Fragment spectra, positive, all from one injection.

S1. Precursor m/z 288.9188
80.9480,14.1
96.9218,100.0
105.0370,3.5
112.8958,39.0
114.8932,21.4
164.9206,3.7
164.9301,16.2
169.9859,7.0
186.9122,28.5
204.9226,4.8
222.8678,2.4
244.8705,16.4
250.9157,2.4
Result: Likely inorganic or metal-containing ion. Estimated probability 0.80. Retention 14 s.

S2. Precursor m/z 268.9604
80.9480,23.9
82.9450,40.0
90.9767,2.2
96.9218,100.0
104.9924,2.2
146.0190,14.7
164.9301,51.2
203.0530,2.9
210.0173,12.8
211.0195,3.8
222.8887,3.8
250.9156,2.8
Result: Likely inorganic or metal-containing ion. Estimated probability 0.80. Retention 14 s.

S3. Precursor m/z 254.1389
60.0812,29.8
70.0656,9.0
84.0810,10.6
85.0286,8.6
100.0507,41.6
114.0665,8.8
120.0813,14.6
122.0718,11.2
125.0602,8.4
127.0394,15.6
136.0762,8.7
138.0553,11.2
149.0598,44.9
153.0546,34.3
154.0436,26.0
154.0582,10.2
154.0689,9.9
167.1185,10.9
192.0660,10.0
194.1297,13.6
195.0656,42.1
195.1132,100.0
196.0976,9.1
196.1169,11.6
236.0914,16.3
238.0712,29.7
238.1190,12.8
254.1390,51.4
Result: Tentative composition C13H20NO4+. This spectrum alone may not be enough to confirm it. Retention 29 s.

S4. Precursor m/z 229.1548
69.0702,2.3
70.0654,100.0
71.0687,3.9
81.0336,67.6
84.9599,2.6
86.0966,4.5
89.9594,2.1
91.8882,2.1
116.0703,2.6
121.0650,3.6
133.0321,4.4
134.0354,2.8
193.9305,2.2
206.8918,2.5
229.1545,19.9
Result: Likely formula C11H20N2O3 ([M+H]+, ion C11H21N2O3+). Estimated probability 0.80. Retention 45 s.
Annotated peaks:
229.1545 precursor
86.0966 C5H12N+ (C6H9NO3 lost)
81.0336 C5H5O+ (C6H16N2O2 lost)
70.0654 C4H8N+ (C7H13NO3 lost)

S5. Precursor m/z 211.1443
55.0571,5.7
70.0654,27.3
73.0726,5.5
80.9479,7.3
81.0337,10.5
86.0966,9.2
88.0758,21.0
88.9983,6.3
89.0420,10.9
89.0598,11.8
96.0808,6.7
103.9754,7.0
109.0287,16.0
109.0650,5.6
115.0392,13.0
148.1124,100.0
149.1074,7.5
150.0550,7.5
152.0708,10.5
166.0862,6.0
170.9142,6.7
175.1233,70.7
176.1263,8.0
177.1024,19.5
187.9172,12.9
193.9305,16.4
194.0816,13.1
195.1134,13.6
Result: Tentative composition C11H19N2O2+. Estimated probability 0.87. Retention 62 s.
Annotated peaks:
195.1134 C10H15N2O2+ (CH4 lost)
177.1024 C10H13N2O+ (CH6O lost)
175.1233 C11H15N2+ (2 H2O lost)
166.0862 C9H12NO2+ (C2H7N lost)
152.0708 C8H10NO2+ (C3H9N lost)
149.1074 C9H13N2+ (C2H6O2 lost)
148.1124 C10H14N+ (CH5NO2 lost)
109.0650 C7H9O+ (C4H10N2O lost)
109.0287 C6H5O2+ (C5H14N2 lost)
96.0808 C6H10N+ (C5H9NO2 lost)
88.0758 C4H10NO+ (C7H9NO lost)
86.0966 C5H12N+ (C6H7NO2 lost)
81.0337 C5H5O+ (C6H14N2O lost)
70.0654 C4H8N+ (C7H11NO2 lost)

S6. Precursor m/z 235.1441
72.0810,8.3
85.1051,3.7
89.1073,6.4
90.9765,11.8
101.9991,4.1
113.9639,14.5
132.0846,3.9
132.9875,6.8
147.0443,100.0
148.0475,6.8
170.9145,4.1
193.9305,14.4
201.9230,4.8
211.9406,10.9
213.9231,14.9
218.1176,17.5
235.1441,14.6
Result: Tentative composition C13H19N2O2+. Another ion of the same compound would help confirm this. Estimated probability 0.73. Retention 78 s.
Annotated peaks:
235.1441 precursor
218.1176 C13H16NO2+ (NH3 lost)
147.0443 C9H7O2+ (C4H12N2 lost)
89.1073 C4H13N2+ (C9H6O2 lost)
72.0810 C4H10N+ (C9H9NO2 lost)

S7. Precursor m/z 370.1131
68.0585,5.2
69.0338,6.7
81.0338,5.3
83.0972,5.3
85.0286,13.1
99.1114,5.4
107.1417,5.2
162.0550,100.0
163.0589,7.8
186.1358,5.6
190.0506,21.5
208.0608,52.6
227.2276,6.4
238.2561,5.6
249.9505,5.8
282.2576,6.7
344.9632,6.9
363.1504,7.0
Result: Likely formula C16H19NO9 ([M+H]+, ion C16H20NO9+). A better scan would help confirm this. Estimated probability 0.93. Retention 89 s.
Possible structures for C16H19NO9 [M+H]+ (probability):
7-hydroxy-2-oxindole-3-acetic acid beta-glucoside, O=C(O)CC1C(=O)Nc2c(OC3OC(CO)C(O)C(O)C3O)cccc21 (13%)
other (87%)
Annotated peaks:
208.0608 C10H10NO4+ (C6H10O5 lost)
190.0506 C10H8NO3+ (C6H12O6 lost)
162.0550 C9H8NO2+
85.0286 C4H5O2+
81.0338 C5H5O+
69.0338 C4H5O+

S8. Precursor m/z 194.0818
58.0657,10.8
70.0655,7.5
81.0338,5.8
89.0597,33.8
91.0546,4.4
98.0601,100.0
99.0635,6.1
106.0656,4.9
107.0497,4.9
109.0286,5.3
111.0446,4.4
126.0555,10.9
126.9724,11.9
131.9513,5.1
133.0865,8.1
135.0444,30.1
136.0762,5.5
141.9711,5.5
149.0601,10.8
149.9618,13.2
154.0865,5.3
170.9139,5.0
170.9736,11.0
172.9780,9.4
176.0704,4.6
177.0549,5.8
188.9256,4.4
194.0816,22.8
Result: [M+H]+ of C10H11NO3; best candidate, uncertain: 1-[2-(furan-2-yl)-2-oxoethyl]pyrrolidin-2-one, O=C(CN1CCCC1=O)c1ccco1. Estimated probability 0.60. Retention 126 s.
Possible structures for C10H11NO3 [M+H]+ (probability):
1-[2-(furan-2-yl)-2-oxoethyl]pyrrolidin-2-one, O=C(CN1CCCC1=O)c1ccco1 (60%)
other (40%)
Annotated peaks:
194.0816 precursor
177.0549 C10H9O3+ (NH3 lost)
176.0704 C10H10NO2+ (H2O lost)
149.0601 C9H9O2+ (CH3NO lost)
136.0762 C8H10NO+ (C2H2O2 lost)
135.0444 C8H7O2+ (C2H5NO lost)
126.0555 C6H8NO2+ (C4H4O lost)
111.0446 C6H7O2+ (C4H5NO lost)
109.0286 C6H5O2+ (C4H7NO lost)
107.0497 C7H7O+ (C3H5NO2 lost)
106.0656 C7H8N+ (C3H4O3 lost)
98.0601 C5H8NO+ (C5H4O2 lost)
91.0546 C7H7+ (C3H5NO3 lost)
89.0597 C4H9O2+ (C6H3NO lost)
81.0338 C5H5O+ (C5H7NO2 lost)
70.0655 C4H8N+ (C6H4O3 lost)
58.0657 C3H8N+ (C7H4O3 lost)

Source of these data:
Organism: Mus musculus
Mass spectrometer: Q Exactive
Run details: a blank or control run
Material: feces
Study: Mono-Colonized GF Reporter Mice
Accession: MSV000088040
